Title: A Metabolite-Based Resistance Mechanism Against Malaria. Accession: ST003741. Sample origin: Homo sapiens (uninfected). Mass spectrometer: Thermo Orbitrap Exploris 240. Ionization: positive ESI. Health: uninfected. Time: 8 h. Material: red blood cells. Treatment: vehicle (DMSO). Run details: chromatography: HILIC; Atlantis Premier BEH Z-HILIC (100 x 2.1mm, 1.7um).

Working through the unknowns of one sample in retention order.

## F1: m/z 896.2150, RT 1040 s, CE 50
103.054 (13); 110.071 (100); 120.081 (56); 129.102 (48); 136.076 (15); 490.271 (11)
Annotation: No confident match or formula. The spectrum may be mixed.

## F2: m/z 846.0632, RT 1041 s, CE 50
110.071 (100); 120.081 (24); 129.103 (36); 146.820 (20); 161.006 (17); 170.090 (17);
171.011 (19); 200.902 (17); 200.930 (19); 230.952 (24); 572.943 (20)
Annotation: No annotation. The spectrum may be mixed.

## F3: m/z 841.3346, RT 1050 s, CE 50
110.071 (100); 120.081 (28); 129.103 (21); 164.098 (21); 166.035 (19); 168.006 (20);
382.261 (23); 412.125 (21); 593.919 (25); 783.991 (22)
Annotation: No confident match or formula. The spectrum may be mixed.

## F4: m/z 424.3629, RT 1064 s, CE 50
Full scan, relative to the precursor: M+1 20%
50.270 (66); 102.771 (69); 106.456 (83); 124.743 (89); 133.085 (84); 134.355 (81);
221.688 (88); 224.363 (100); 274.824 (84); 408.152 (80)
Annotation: Ion formula probably C22H50NO6+. Much of the strong signal is not assigned to this ion.

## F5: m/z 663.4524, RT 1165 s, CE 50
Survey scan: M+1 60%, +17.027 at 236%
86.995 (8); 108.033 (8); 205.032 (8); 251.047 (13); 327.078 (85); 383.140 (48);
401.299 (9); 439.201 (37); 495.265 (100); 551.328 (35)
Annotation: [M+H]+ of C42H63O4P; probably Tris(2,4-di-tert-butylphenyl)phosphate, CC(C)(C)c1ccc(OP(=O)(Oc2ccc(C(C)(C)C)cc2C(C)(C)C)Oc2ccc(C(C)(C)C)cc2C(C)(C)C)c(C(C)(C)C)c1 or a near isomer. (p = 0.77).
Peak formulas, by exact mass: 551.328 = C34H48O4P+ | 495.265 = C30H40O4P+ | 383.140 = C22H24O4P+ | 327.078 = C18H16O4P+ | 251.047 = C12H12O4P+
Chance of each structure for C42H63O4P [M+H]+: Tris(2,4-di-tert-butylphenyl)phosphate, CC(C)(C)c1ccc(OP(=O)(Oc2ccc(C(C)(C)C)cc2C(C)(C)C)Oc2ccc(C(C)(C)C)cc2C(C)(C)C)c(C(C)(C)C)c1, p=0.30 | tris(3,5-ditert-butylphenyl) phosphate, CC(C)(C)c1cc(OP(=O)(Oc2cc(C(C)(C)C)cc(C(C)(C)C)c2)Oc2cc(C(C)(C)C)cc(C(C)(C)C)c2)cc(C(C)(C)C)c1, p=0.05 | tris[2-(2,4,4-trimethylpentan-2-yl)phenyl] phosphate, CC(C)(C)CC(C)(C)c1ccccc1OP(=O)(Oc1ccccc1C(C)(C)CC(C)(C)C)Oc1ccccc1C(C)(C)CC(C)(C)C, p=0.05 | other, p=0.60
